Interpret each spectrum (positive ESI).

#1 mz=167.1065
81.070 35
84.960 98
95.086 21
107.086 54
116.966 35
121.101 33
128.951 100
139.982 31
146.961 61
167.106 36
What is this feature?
C10H15O2+; most likely C10H14O2 as [M+H]+. No structure assigned. Much of the strong signal is not assigned to this ion. It comes off at 3.8 min.

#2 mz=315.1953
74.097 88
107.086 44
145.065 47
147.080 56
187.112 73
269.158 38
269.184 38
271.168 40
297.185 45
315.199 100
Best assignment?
Mass differences fit H2O to 297.185. By mass alone: 145.065 C10H9O+, 107.086 C8H11+, 74.097 C4H12N+. It comes off at 3.9 min.

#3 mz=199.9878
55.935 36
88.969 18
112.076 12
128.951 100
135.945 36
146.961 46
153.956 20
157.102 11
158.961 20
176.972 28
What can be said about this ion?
Reads as inorganic or metal-containing ion. (p = 0.80). It comes off at 3.9 min.

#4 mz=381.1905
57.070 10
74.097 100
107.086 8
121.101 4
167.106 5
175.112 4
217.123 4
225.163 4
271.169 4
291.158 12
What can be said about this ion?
C20H29O7+; most likely C20H28O7 as [M+H]+. No structure assigned. Much of the strong signal is not assigned to this ion. It comes off at 3.9 min.

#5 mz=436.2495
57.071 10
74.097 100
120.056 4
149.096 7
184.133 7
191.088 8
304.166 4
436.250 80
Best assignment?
By mass alone: 74.097 C4H12N+. It comes off at 3.9 min.

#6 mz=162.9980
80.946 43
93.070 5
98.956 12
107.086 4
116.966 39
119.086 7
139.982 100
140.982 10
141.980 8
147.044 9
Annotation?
Reads as inorganic or metal-containing ion. (p = 0.80). It comes off at 3.8 min.

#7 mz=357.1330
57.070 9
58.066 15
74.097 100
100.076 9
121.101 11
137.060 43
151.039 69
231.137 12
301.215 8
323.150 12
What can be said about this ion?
Composition C20H21O6+; not identified further. A better scan would help confirm this. It comes off at 3.8 min.

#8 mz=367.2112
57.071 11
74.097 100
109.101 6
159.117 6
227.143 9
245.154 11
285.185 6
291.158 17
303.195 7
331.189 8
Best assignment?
C20H31O6+; most likely C20H30O6 as [M+H]+. No structure assigned. Much of the strong signal is not assigned to this ion. It comes off at 3.9 min.

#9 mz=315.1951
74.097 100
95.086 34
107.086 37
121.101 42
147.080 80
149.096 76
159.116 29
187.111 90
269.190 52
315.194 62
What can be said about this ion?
Composition C20H27O3+; not identified further. Likely class: Prenol lipids. (p = 1.00). It comes off at 3.8 min.

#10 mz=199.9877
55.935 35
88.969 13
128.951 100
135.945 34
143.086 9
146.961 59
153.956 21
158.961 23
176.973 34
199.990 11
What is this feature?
Reads as inorganic or metal-containing ion. (p = 0.80). It comes off at 3.8 min.

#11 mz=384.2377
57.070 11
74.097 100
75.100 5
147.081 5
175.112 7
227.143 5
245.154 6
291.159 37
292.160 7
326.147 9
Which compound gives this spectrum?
Best ion formula, uncertain: C20H34NO6+. (p = 0.79). It comes off at 3.8 min.

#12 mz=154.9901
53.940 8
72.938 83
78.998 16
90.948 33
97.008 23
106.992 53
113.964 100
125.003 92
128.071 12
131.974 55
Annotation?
Reads as iron adduct ion (FeC4H7N2O+). (p = 0.90). It comes off at 4.0 min.

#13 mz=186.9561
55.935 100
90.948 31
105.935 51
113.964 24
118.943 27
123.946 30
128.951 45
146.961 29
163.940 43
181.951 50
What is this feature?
Reads as inorganic or metal-containing ion. (p = 0.80). It comes off at 3.8 min.

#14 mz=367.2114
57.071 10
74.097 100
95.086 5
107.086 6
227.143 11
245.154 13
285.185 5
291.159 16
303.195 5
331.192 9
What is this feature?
C20H31O6+; most likely C20H30O6 as [M+H]+. No structure assigned. Much of the strong signal is not assigned to this ion. It comes off at 3.9 min.

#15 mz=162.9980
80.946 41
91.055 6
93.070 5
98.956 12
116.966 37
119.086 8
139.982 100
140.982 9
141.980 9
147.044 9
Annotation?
Reads as inorganic or metal-containing ion. (p = 0.80). It comes off at 4.0 min.

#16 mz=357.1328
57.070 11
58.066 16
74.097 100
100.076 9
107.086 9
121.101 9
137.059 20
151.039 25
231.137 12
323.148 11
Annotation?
Composition C20H21O6+; not identified further. A better scan would help confirm this. Much of the strong signal is not assigned to this ion. It comes off at 3.8 min.

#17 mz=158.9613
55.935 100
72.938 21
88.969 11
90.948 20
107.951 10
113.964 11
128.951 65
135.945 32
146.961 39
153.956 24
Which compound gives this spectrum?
Reads as inorganic or metal-containing ion. (p = 0.80). It comes off at 3.9 min.

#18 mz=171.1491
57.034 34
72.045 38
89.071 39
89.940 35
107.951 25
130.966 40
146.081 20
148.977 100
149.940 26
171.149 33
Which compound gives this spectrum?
Best ion formula, uncertain: C9H19N2O+. Much of the strong signal is not assigned to this ion. It comes off at 3.9 min.

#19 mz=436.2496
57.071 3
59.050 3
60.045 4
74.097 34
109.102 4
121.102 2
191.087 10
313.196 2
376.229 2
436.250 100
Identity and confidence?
By mass alone: 109.102 C8H13+, 74.097 C4H12N+. It comes off at 3.8 min.

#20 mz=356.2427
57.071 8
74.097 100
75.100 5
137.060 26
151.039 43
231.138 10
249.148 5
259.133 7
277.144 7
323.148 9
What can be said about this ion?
Best ion formula, uncertain: C19H34NO5+. (p = 0.78). It comes off at 3.8 min.

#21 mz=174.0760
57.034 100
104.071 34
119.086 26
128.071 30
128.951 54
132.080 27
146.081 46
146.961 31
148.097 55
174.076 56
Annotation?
Best ion formula, uncertain: C7H12NO4+. It comes off at 4.0 min.

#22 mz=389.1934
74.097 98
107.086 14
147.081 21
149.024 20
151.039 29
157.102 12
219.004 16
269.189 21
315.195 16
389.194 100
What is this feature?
C20H30NaO6+; most likely C20H30O6 as [M+Na]+. No structure assigned. (p = 0.91). It comes off at 3.9 min.

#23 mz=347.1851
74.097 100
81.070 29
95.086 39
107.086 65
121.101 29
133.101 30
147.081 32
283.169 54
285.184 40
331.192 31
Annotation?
Mass differences fit CH2O2 + H2O to 283.169. By mass alone: 107.086 C8H11+, 95.086 C7H11+, 81.070 C6H9+. It comes off at 3.9 min.

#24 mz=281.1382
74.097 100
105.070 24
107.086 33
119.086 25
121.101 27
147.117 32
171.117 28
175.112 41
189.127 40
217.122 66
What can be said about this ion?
C15H21O5+; most likely C15H20O5 as [M+H]+. No structure assigned. (p = 0.92). It comes off at 3.9 min.

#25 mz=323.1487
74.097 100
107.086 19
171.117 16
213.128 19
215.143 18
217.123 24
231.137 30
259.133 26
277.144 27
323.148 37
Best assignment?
C17H23O6+; most likely C17H22O6 as [M+H]+. No structure assigned. (p = 0.87). It comes off at 3.9 min.
Structure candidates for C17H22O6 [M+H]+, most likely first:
- CC(C)(C)C12CC3OC(=O)C4(CCCC34C13COC(=O)C3O)O2: 0.07
- CC1CCC23C4C(=O)OC2(OC2OC(=O)C4C2(C)C3(C)C)C1O: 0.03
- something else: 0.90

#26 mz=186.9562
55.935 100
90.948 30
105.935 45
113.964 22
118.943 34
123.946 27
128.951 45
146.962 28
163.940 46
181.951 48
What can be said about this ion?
Reads as inorganic or metal-containing ion. (p = 0.80). It comes off at 3.9 min.

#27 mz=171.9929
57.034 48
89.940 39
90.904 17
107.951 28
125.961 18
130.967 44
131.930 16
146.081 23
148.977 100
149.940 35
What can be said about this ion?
Reads as iron adduct ion (FeC4H8N2O2+). (p = 0.94). It comes off at 3.9 min.

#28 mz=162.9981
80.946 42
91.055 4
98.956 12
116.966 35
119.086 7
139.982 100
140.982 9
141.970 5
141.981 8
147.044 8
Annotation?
Reads as inorganic or metal-containing ion. (p = 0.80). It comes off at 3.9 min.

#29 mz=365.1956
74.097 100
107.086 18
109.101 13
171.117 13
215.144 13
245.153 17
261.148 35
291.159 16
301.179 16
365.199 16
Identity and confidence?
C20H29O6+; most likely C20H28O6 as [M+H]+. No structure assigned. (p = 0.75). It comes off at 4.0 min.

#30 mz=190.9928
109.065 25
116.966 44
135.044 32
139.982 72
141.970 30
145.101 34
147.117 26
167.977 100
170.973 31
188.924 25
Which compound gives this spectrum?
Reads as inorganic or metal-containing ion. A better scan would help confirm this. (p = 0.78). It comes off at 3.8 min.

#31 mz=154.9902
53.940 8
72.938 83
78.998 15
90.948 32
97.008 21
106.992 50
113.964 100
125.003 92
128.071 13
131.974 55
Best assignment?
Reads as iron adduct ion (FeC4H7N2O+). (p = 0.90). It comes off at 3.9 min.

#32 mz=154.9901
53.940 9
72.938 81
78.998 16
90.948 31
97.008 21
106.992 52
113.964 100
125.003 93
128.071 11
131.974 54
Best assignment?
Reads as iron adduct ion (FeC4H7N2O+). (p = 0.90). It comes off at 3.8 min.

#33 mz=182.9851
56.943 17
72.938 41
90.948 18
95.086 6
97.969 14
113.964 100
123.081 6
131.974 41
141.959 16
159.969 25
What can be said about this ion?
Reads as inorganic or metal-containing ion. A better scan would help confirm this. (p = 0.78). It comes off at 3.8 min.

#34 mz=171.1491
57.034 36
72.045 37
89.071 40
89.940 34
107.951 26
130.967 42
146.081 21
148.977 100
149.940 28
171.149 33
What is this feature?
Best ion formula, uncertain: C9H19N2O+. Much of the strong signal is not assigned to this ion. It comes off at 3.8 min.

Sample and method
Source given for the study: environmental samples
MS platform: Q Exactive HF
Preparation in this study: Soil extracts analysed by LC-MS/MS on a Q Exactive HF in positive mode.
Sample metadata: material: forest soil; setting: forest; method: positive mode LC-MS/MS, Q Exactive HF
Study: Tuebingen Forest Soil Meta-Metabolome
Repository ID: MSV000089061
